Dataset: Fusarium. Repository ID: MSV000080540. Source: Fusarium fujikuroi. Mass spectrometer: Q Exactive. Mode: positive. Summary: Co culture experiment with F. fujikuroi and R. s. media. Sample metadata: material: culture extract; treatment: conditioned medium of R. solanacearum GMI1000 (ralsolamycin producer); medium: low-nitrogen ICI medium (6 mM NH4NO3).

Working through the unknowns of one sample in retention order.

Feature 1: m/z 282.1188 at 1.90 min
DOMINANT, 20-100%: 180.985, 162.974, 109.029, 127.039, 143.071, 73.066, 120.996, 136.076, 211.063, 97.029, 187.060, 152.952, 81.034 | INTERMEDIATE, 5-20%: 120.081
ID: By mass alone: 143.071 C7H11O3+, 81.034 C5H5O+, 73.066 C4H9O+. No confident formula. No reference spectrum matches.

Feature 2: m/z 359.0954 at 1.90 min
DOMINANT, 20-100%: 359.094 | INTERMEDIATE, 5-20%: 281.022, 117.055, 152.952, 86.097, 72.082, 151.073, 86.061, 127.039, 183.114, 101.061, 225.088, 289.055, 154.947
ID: By mass alone: 127.039 C6H7O3+, 117.055 C5H9O3+, 101.061 C5H9O2+, 86.097 C5H12N+, 86.061 C4H8NO+, 72.082 C4H10N+. No confident formula. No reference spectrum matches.

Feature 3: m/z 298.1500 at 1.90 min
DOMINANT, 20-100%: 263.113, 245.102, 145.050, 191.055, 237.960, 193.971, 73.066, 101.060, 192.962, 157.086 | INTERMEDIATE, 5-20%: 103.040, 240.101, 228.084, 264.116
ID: Likely formula C11H20O8 ([M+NH4]+, ion C11H24NO8+). A better scan would help confirm this.
Peak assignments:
  263.113 C11H19O7+
  245.102 C11H17O6+
  157.086 C8H13O3+
  145.050 C6H9O4+
  103.040 C4H7O3+
  101.060 C5H9O2+
  73.066 C4H9O+

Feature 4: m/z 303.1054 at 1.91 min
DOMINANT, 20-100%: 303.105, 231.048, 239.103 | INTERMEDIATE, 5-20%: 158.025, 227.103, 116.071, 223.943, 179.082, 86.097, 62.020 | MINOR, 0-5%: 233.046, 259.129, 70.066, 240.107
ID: By mass alone: 116.071 C5H10NO2+, 86.097 C5H12N+. No confident formula. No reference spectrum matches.

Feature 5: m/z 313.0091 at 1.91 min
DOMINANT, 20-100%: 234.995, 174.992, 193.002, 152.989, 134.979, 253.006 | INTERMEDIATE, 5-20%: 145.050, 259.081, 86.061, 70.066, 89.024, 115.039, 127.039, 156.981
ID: By mass alone: 89.024 C3H5O3+, 86.061 C4H8NO+. No confident formula. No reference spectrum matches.

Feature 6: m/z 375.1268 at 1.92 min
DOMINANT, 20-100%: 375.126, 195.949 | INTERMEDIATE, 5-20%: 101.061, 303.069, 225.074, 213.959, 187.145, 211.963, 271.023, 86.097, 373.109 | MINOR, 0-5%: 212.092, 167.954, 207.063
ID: By mass alone: 101.061 C5H9O2+, 86.097 C5H12N+. No confident formula. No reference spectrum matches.

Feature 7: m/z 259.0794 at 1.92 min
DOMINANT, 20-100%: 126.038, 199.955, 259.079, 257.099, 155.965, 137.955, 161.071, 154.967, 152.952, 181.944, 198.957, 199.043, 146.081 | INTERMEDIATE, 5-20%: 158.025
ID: No confident formula. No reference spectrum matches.

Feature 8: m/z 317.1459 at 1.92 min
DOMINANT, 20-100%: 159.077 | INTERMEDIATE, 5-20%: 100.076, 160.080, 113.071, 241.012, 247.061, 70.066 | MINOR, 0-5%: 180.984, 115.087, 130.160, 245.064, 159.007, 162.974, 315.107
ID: Best ion formula, uncertain: C12H21N4O6+.
Peak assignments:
  159.077 C6H11N2O3+
  113.071 C5H9N2O+
  100.076 C5H10NO+
  70.066 C4H8N+

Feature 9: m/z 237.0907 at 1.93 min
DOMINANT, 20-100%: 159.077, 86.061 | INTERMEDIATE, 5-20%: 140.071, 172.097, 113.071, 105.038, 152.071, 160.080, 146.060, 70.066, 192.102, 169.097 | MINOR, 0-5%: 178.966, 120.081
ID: By mass alone: 159.077 C6H11N2O3+, 113.071 C5H9N2O+, 86.061 C4H8NO+. Ranked ion formulas (unconfirmed): C8H17N2O4S+ (81% of fragment height). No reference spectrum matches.

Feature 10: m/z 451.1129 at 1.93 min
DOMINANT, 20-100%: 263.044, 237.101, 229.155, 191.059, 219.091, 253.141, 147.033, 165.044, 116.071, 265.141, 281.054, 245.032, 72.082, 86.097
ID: By mass alone: 116.071 C5H10NO2+, 86.097 C5H12N+. No confident formula. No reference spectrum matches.

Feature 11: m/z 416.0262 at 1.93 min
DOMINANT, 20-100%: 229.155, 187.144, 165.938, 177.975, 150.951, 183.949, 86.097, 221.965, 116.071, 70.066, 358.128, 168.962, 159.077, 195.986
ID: Likely inorganic or metal-containing ion.

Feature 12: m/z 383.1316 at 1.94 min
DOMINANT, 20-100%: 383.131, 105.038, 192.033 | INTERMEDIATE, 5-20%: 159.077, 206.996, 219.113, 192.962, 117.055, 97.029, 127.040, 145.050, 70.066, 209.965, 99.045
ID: By mass alone: 159.077 C6H11N2O3+, 127.040 C6H7O3+, 117.055 C5H9O3+, 99.045 C5H7O2+, 97.029 C5H5O2+, 70.066 C4H8N+. No confident formula. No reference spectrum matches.

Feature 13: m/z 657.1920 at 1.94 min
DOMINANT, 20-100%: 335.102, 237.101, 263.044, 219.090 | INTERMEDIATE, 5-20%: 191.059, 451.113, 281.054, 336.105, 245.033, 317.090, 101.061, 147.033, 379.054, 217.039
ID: By mass alone: 101.061 C5H9O2+. No confident formula. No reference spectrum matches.

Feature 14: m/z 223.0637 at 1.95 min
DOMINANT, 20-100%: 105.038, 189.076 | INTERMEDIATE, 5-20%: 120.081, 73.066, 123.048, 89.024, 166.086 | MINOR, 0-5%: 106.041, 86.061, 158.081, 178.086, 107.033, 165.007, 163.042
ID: Neutral losses: H2S to 189.076. By mass alone: 120.081 C8H10N+, 89.024 C3H5O3+, 73.066 C4H9O+. No confident formula. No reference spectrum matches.

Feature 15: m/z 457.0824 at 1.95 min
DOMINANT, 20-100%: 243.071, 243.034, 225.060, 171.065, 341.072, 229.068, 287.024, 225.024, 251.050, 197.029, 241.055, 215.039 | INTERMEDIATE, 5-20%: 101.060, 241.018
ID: By mass alone: 101.060 C5H9O2+. No confident formula. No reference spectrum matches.

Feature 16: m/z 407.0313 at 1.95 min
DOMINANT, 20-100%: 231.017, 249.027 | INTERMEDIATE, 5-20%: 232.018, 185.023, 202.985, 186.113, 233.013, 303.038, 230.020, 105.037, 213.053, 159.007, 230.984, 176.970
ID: Ranked ion formulas (unconfirmed): C14H16ClN2O8S+ (96% of fragment height). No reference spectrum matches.

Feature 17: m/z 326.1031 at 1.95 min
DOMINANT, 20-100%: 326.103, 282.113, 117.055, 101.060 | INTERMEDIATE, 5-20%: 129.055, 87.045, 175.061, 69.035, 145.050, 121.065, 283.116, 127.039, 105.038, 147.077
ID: By mass alone: 147.077 C5H11N2O3+, 129.055 C6H9O3+, 127.039 C6H7O3+, 121.065 C8H9O+, 117.055 C5H9O3+, 101.060 C5H9O2+, 87.045 C4H7O2+. Ranked ion formulas (unconfirmed): C18H16NO5+ (71% of fragment height). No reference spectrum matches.

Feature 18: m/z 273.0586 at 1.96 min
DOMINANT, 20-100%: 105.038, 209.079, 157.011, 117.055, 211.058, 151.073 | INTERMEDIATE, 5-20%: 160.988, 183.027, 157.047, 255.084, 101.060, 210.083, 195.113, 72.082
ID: By mass alone: 117.055 C5H9O3+, 101.060 C5H9O2+, 72.082 C4H10N+. No confident formula. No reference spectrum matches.

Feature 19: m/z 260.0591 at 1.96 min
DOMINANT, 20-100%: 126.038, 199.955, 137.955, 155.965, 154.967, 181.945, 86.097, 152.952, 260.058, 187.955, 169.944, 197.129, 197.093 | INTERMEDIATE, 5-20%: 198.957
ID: By mass alone: 86.097 C5H12N+. No confident formula. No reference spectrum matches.

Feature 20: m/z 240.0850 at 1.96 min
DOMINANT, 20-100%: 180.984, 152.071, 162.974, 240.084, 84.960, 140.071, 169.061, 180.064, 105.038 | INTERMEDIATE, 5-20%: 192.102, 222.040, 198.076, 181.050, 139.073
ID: Neutral losses: C2H4O2 to 180.064. By mass alone: 169.061 C7H9N2O3+. No confident formula. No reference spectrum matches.

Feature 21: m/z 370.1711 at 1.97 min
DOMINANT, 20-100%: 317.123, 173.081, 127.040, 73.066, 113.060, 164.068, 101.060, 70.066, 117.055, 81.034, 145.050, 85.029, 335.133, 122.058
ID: By mass alone: 127.040 C6H7O3+, 117.055 C5H9O3+, 113.060 C6H9O2+, 101.060 C5H9O2+, 85.029 C4H5O2+, 81.034 C5H5O+, 73.066 C4H9O+, 70.066 C4H8N+. No confident formula. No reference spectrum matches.

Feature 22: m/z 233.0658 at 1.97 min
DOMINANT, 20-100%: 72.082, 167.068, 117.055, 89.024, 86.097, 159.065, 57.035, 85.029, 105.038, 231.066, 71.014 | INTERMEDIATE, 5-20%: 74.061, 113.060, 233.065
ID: Neutral losses: C2H2O3 to 159.065, C6H10O5 to 71.014, C6H8O6 to 57.035. By mass alone: 117.055 C5H9O3+, 113.060 C6H9O2+, 89.024 C3H5O3+, 85.029 C4H5O2+, 74.061 C3H8NO+, 71.014 C3H3O2+. No confident formula. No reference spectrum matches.

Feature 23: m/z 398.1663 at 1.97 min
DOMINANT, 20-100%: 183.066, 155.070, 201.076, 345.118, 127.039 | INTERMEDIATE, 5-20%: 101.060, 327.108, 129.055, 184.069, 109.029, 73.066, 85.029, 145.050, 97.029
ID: Best ion formula, uncertain: C15H28NO11+. A better scan would help confirm this.
Peak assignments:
  345.118 C15H21O9+
  327.108 C15H19O8+
  201.076 C9H13O5+
  183.066 C9H11O4+
  155.070 C8H11O3+
  145.050 C6H9O4+
  129.055 C6H9O3+
  127.039 C6H7O3+
  109.029 C6H5O2+
  101.060 C5H9O2+
  97.029 C5H5O2+
  85.029 C4H5O2+
  73.066 C4H9O+

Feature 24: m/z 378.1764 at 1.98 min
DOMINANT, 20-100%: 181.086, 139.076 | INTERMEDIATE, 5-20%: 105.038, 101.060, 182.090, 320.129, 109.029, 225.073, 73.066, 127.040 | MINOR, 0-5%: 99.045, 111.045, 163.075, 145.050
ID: Likely formula C16H24O9 ([M+NH4]+, ion C16H28NO9+).
Peak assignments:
  181.086 C10H13O3+
  163.075 C10H11O2+
  145.050 C6H9O4+
  139.076 C8H11O2+
  127.040 C6H7O3+
  111.045 C6H7O2+
  109.029 C6H5O2+
  101.060 C5H9O2+
  99.045 C5H7O2+
  73.066 C4H9O+

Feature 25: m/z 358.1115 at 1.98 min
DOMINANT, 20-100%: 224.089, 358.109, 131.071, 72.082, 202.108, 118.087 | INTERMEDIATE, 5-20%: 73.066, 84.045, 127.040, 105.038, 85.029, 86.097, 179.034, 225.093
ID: Best ion formula, uncertain: C15H20NO9+. A better scan would help confirm this.
Peak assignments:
  202.108 C9H16NO4+
  179.034 C9H7O4+
  131.071 C6H11O3+
  127.040 C6H7O3+
  118.087 C5H12NO2+
  86.097 C5H12N+
  85.029 C4H5O2+
  84.045 C4H6NO+
  73.066 C4H9O+
  72.082 C4H10N+

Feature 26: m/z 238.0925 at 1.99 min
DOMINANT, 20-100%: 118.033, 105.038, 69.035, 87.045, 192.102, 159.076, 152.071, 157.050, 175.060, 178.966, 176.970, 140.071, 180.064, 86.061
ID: By mass alone: 159.076 C6H11N2O3+, 87.045 C4H7O2+, 86.061 C4H8NO+. No confident formula. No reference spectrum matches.

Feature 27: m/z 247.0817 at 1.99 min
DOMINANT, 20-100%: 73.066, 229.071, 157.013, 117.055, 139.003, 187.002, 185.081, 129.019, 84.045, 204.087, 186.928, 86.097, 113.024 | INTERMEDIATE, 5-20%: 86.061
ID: By mass alone: 117.055 C5H9O3+, 113.024 C5H5O3+, 86.061 C4H8NO+, 84.045 C4H6NO+, 73.066 C4H9O+. No confident formula. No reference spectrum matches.

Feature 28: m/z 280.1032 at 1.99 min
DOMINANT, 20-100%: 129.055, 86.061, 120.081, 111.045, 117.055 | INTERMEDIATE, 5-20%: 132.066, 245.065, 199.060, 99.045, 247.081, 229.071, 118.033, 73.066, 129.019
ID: Best ion formula, uncertain: C10H18NO8+. A better scan would help confirm this.
Peak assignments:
  245.065 C10H13O7+
  199.060 C9H11O5+
  129.055 C6H9O3+
  129.019 C5H5O4+
  117.055 C5H9O3+
  111.045 C6H7O2+
  99.045 C5H7O2+
  73.066 C4H9O+

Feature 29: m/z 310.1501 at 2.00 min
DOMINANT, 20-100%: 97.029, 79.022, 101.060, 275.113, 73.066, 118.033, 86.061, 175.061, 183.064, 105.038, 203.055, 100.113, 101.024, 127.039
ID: Best ion formula, uncertain: C12H24NO8+.
Peak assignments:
  275.113 C12H19O7+
  175.061 C7H11O5+
  127.039 C6H7O3+
  101.060 C5H9O2+
  101.024 C4H5O3+
  97.029 C5H5O2+
  73.066 C4H9O+
